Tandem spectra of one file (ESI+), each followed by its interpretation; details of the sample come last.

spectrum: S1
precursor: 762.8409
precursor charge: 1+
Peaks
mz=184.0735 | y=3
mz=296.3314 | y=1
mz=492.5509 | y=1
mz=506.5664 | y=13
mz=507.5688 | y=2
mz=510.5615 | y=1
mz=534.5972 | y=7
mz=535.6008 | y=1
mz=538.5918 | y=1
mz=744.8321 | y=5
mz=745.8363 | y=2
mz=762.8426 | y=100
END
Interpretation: Tentatively hexadecyl-hydroxy-dioctadecylazanium, CCCCCCCCCCCCCCCCCC[N+](O)(CCCCCCCCCCCCCCCC)CCCCCCCCCCCCCCCCCC or a related isomer (C52H108NO, [M]+). Confidence 0.69. Observed at 72.2 min.
Peaks: 296.3314 = C20H42N+; 492.5509 = C34H70N+; 506.5664 = C35H72N+; 510.5615 = C34H72NO+; 534.5972 = C37H76N+; 538.5918 = C36H76NO+; 744.8321 = C52H106N+ (H2O lost); 762.8426 = precursor
Ranked candidates for C52H108NO [M]+: hexadecyl-hydroxy-dioctadecylazanium, CCCCCCCCCCCCCCCCCC[N+](O)(CCCCCCCCCCCCCCCC)CCCCCCCCCCCCCCCCCC (0.69); not listed (0.31)

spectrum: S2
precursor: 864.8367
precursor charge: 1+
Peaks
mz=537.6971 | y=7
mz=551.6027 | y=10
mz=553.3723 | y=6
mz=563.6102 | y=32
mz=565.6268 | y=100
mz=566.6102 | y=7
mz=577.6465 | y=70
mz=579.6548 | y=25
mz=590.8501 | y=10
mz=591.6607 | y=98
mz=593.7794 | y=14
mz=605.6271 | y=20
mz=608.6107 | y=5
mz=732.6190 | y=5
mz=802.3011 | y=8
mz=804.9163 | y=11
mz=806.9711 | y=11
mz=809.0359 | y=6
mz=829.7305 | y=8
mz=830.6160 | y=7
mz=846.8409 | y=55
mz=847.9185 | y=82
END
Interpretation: Best ion formula, uncertain: C55H110NO5+. Observed at 73.2 min.

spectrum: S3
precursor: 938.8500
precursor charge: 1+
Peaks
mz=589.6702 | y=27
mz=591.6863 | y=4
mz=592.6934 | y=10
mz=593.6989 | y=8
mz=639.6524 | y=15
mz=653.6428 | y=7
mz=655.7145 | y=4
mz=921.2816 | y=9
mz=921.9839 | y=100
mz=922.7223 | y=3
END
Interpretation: Best ion formula, uncertain: C61H112NO5+. This ion alone may not settle the call. Some main peaks are unassigned, so the spectrum may be mixed. Observed at 72.2 min.

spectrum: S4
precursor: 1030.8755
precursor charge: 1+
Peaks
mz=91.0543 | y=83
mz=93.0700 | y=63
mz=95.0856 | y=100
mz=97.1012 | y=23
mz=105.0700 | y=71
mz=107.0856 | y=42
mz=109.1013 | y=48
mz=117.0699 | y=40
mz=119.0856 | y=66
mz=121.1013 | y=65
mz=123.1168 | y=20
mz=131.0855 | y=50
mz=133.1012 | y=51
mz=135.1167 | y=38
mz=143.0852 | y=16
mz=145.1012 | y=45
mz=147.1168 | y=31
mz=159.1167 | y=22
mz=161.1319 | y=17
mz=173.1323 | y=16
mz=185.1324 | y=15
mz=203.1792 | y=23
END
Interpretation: C67H116NO6+; most likely C67H112O6 as [M+NH4]+. No structure assigned. Confidence 0.89. Observed at 71.7 min.
Peaks: 91.0543 = C7H7+; 93.0700 = C7H9+; 95.0856 = C7H11+; 97.1012 = C7H13+; 105.0700 = C8H9+; 107.0856 = C8H11+; 109.1013 = C8H13+; 117.0699 = C9H9+; 119.0856 = C9H11+; 121.1013 = C9H13+; 123.1168 = C9H15+; 131.0855 = C10H11+; 133.1012 = C10H13+; 135.1167 = C10H15+; 143.0852 = C11H11+; 145.1012 = C11H13+; 147.1168 = C11H15+; 159.1167 = C12H15+; 161.1319 = C12H17+; 173.1323 = C13H17+; 185.1324 = C14H17+; 203.1792 = C15H23+

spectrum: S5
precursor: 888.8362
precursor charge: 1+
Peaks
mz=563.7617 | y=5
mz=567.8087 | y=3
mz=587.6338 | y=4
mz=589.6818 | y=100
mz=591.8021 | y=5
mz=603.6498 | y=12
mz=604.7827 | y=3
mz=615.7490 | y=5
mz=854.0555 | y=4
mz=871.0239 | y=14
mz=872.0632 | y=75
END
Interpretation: Best ion formula, uncertain: C57H110NO5+. Observed at 72.6 min.

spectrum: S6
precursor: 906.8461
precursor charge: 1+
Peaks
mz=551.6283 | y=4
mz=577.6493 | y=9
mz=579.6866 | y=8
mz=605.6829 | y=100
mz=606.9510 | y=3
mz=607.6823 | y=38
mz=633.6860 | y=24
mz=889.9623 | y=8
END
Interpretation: Best ion formula, uncertain: C57H112NO6+. Confidence 0.64. Observed at 72.7 min.

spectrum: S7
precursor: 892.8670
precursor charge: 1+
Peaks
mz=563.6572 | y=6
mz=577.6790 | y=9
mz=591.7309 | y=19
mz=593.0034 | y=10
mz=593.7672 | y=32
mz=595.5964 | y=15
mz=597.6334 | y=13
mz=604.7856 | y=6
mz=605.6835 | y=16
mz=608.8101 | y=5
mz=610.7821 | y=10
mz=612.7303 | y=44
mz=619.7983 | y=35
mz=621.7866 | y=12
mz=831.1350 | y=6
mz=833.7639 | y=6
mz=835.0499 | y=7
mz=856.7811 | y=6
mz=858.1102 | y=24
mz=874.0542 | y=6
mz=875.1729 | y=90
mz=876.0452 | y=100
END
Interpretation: Best ion formula, uncertain: C57H114NO5+. Observed at 73.8 min.

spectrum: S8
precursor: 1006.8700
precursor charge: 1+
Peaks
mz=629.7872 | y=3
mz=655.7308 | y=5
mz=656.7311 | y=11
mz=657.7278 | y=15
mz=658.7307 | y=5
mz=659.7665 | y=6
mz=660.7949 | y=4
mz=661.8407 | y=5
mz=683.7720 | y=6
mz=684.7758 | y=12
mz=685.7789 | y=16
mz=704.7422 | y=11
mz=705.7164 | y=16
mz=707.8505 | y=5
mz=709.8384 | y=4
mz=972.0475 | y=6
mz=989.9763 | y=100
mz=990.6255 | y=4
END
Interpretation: Best ion formula, uncertain: C65H116NO6+. A better scan would help confirm this. Some main peaks are unassigned, so the spectrum may be mixed. Observed at 71.7 min.

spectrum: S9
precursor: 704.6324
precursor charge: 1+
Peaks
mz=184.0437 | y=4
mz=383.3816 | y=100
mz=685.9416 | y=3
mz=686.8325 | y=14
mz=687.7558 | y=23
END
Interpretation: Ranked ion formulas (unconfirmed): C41H87NO5P+ 0.11. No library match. Observed at 72.4 min.

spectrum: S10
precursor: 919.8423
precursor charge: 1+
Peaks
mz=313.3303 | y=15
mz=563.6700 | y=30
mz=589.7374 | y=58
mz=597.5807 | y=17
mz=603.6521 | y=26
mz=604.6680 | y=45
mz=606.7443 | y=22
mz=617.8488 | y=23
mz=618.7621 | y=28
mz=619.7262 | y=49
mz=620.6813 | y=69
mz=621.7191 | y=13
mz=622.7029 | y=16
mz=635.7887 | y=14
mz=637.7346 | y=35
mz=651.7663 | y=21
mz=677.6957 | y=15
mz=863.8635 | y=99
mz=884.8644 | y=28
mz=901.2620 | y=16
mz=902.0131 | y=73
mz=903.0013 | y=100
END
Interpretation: Best ion formula, uncertain: C57H111N2O6+. This ion alone may not settle the call. Observed at 72.0 min.

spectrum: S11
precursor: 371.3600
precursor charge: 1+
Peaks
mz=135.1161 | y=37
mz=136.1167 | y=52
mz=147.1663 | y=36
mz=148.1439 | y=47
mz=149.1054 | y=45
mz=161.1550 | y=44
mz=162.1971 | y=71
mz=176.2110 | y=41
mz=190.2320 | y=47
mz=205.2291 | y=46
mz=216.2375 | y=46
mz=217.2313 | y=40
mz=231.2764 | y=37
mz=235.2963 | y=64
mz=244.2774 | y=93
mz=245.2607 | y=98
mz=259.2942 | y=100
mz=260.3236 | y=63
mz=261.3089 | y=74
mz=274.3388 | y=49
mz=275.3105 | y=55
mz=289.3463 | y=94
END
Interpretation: Small ions: 161.1550 C9H21O2+, 148.1439 C6H18N3O+. No confident formula. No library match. Observed at 73.3 min.

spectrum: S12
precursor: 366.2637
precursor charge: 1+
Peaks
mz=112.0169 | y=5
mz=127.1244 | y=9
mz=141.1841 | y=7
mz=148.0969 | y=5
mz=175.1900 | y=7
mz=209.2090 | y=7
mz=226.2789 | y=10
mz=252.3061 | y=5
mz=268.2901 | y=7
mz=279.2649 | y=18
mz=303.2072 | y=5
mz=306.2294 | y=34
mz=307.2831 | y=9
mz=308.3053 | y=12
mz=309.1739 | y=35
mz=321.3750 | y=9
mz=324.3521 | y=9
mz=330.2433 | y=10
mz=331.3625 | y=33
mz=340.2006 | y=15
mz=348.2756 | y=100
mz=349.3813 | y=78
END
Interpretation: Best ion formula, uncertain: C21H36NO4+. Some main peaks are unassigned, so the spectrum may be mixed. Observed at 73.9 min.

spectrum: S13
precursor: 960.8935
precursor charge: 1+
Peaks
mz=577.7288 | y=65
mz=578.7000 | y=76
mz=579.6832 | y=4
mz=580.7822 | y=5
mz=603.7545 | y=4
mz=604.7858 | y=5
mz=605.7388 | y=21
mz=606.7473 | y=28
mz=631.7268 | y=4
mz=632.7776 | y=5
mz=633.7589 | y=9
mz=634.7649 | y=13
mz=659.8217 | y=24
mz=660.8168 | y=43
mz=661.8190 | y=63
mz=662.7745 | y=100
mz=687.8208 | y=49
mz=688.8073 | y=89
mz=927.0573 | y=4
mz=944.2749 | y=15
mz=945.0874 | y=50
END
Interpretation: Best ion formula, uncertain: C61H118NO6+. Observed at 73.2 min.

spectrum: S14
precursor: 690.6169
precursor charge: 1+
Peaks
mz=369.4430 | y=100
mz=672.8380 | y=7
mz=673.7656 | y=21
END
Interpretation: Best ion formula, uncertain: C47H80NO2+. Some main peaks are unassigned, so the spectrum may be mixed. Observed at 71.9 min.

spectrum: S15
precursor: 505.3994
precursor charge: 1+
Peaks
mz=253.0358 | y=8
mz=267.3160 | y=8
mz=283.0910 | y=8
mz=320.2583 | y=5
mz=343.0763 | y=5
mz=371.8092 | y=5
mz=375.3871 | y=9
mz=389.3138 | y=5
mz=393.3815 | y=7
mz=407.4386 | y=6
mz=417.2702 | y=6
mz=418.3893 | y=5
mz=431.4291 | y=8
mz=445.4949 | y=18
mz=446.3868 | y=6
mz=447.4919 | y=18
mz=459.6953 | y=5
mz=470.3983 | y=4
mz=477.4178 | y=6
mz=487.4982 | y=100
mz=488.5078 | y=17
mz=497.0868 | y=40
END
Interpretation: Best ion formula, uncertain: C30H53N2O4+. A better scan would help confirm this. Observed at 72.8 min.

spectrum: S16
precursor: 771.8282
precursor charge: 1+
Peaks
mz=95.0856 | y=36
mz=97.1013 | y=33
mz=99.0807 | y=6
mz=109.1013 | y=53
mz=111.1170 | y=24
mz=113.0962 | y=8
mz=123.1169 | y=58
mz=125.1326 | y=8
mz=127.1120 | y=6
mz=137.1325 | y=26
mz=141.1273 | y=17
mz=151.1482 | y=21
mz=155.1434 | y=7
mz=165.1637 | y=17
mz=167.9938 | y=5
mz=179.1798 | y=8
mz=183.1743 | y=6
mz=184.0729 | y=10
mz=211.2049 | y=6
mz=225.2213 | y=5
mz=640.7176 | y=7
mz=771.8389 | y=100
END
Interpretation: Small ions: 165.1637 C12H21+, 151.1482 C11H19+, 137.1325 C10H17+, 125.1326 C9H17+, 123.1169 C9H15+, 111.1170 C8H15+, 109.1013 C8H13+, 97.1013 C7H13+, 95.0856 C7H11+. No confident formula. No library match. Observed at 73.7 min.

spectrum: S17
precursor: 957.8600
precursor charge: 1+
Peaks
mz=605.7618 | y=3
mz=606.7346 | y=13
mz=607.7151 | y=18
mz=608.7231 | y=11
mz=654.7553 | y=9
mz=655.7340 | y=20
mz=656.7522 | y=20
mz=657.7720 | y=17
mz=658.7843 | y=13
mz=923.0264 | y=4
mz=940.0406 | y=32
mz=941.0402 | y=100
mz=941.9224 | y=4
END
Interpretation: Composition C60H113N2O6+; not identified further. This ion alone may not settle the call. Some main peaks are unassigned, so the spectrum may be mixed. Observed at 71.9 min.

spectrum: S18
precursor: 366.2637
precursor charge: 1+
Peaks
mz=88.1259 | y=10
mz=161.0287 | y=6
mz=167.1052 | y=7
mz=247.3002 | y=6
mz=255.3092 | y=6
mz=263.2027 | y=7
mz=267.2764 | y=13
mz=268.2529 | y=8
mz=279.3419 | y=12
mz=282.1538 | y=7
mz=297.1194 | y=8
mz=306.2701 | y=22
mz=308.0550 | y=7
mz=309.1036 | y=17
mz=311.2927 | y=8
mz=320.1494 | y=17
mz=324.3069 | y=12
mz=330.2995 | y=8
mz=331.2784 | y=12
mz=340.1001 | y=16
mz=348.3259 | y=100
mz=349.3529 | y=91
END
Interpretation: Best ion formula, uncertain: C21H36NO4+. Some main peaks are unassigned, so the spectrum may be mixed. Observed at 72.9 min.

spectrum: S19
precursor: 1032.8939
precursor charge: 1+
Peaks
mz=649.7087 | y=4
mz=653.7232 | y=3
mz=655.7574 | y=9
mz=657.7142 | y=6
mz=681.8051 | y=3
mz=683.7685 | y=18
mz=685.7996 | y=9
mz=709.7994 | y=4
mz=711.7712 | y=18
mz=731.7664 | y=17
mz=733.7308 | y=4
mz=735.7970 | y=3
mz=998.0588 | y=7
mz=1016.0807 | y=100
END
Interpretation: Best ion formula, uncertain: C67H118NO6+. Some main peaks are unassigned, so the spectrum may be mixed. Observed at 72.2 min.

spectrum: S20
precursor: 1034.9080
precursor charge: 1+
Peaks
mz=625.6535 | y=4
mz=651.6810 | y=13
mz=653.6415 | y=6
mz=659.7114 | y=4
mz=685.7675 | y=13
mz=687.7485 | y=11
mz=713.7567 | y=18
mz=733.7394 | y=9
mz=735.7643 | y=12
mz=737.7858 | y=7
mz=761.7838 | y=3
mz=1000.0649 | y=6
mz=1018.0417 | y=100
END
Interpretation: Best ion formula, uncertain: C67H120NO6+. Some main peaks are unassigned, so the spectrum may be mixed. Observed at 72.7 min.

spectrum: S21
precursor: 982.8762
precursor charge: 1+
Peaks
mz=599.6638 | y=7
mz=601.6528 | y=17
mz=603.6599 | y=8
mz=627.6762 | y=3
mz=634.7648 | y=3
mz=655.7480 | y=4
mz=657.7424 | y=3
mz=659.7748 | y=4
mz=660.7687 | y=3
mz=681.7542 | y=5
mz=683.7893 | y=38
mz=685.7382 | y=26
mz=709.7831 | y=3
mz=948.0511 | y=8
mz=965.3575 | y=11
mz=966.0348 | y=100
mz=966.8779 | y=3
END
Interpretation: Best ion formula, uncertain: C63H116NO6+. Some main peaks are unassigned, so the spectrum may be mixed. Observed at 72.3 min.

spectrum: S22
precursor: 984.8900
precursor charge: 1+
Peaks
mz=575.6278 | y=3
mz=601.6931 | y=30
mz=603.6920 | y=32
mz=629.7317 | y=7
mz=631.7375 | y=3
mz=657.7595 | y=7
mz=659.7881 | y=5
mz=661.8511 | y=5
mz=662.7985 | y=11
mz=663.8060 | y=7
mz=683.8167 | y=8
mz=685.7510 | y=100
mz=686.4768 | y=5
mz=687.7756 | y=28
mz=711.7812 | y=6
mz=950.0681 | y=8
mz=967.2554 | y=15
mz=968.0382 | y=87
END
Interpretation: Best ion formula, uncertain: C63H118NO6+. Observed at 72.7 min.

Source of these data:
Species: Mus musculus; MERS coronavirus
Instrument: LTQ Orbitrap Velos
Treatment: icMERS-CoV MA1 infection, 5x10^6 pfu
Dose: 5x10^6 pfu
Material: lung
Method: lipidomics LC-MS/MS positive mode, LTQ Orbitrap Velos, HSS T3
Time: day 7
Strain: C57BL/6J-hDPP4
Study: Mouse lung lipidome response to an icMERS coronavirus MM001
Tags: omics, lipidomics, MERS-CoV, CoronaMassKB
